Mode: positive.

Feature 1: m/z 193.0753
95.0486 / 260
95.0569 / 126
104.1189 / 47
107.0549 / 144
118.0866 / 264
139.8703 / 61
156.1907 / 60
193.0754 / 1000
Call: Best ion formula, uncertain: C13H9N2+. Another ion of the same compound would help confirm this. RT 7.0 min.

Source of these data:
Source: Bacillus subtilis
Instrument: 6545 Q-TOF LC/MS
Preparation in this study: Culture extracts analysed by LC-MS/MS on an Agilent 6545 Q-TOF.
Strain: NCIB 3610
Study: Bacillus subtilis 3610 TTC induction preliminary results v1
